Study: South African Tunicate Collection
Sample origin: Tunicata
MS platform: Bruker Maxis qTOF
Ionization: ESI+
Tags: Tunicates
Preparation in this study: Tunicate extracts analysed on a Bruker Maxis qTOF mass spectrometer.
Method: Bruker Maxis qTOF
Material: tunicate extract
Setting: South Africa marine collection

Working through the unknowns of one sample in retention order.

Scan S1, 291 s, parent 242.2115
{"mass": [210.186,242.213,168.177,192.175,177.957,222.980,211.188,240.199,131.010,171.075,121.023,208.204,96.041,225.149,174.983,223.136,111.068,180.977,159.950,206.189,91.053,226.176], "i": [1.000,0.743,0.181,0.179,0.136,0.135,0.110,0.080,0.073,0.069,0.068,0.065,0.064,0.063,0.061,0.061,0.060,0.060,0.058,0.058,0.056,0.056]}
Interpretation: Ion C14H28NO2+, likely [M+H]+ of C14H27NO2; structure open. Confidence 0.85.
Peaks:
242.213 precursor
210.186 C13H24NO+
206.189 C14H24N+
192.175 C13H22N+
91.053 C7H7+

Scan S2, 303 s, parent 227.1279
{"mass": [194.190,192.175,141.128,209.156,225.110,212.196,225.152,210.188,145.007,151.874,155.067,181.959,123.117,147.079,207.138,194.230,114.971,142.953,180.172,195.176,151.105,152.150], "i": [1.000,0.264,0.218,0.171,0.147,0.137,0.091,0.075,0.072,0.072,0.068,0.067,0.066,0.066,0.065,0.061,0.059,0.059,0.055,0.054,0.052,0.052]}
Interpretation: Neutral losses: C3H2O3 to 141.128. Low-mass fragments fit 123.117 C9H15+.

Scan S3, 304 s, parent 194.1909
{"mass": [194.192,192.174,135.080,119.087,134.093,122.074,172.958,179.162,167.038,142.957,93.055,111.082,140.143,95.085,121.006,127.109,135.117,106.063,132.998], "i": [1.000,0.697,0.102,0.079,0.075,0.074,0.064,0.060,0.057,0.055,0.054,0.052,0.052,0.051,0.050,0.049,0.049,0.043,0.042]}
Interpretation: Composition C13H24N+; not identified further. Possibly formed in the source.

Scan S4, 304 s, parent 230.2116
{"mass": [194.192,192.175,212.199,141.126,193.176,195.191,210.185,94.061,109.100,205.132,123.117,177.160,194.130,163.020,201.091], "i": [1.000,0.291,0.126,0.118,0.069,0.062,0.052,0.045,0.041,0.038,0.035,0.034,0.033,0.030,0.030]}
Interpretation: Ion C13H28NO2+, likely [M+H]+ of C13H27NO2; structure open. Confidence 0.82.
Peaks:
194.192 C13H24N+
141.126 C9H17O+

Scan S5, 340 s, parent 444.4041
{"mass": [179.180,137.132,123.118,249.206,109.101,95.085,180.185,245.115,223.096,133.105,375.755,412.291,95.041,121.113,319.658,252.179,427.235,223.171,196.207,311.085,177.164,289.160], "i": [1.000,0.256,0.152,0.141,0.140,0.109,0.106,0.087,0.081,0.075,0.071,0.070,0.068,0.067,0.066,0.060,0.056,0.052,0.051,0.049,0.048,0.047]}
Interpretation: Tentative composition C26H54NO4+. Confidence 0.60.
Peaks:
249.206 C13H29O4+
223.171 C14H23O2+
196.207 C13H26N+
179.180 C13H23+
177.164 C13H21+
137.132 C10H17+
123.118 C9H15+
109.101 C8H13+
95.085 C7H11+

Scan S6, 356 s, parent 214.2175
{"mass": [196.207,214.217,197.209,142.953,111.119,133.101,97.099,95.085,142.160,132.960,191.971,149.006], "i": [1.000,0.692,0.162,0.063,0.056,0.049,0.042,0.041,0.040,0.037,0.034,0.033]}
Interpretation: Ion C13H28NO+, likely [M+H]+ of C13H27NO; structure open. Confidence 0.73.
Peaks:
214.217 precursor
196.207 C13H26N+
142.160 C9H20N+
95.085 C7H11+

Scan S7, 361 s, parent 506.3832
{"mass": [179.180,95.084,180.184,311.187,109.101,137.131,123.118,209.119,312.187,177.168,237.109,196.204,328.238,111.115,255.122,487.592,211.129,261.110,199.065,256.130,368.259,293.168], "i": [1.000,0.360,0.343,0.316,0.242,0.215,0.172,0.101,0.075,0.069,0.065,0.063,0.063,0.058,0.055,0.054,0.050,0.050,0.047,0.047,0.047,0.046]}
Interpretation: Tentative composition C30H52NO5+. Confidence 0.54.
Peaks:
311.187 C17H27O5+
255.122 C13H19O5+
209.119 C12H17O3+
179.180 C13H23+
137.131 C10H17+
109.101 C8H13+
95.084 C7H11+

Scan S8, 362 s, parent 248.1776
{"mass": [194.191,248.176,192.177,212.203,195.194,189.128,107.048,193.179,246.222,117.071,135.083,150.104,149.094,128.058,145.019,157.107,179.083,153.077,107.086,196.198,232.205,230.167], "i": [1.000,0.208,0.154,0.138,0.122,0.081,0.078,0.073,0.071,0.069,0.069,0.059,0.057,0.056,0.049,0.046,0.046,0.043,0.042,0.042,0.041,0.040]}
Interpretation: Low-mass fragments fit 117.071 C9H9+. Formula candidates: C13H27ClNO+, score 0.15.
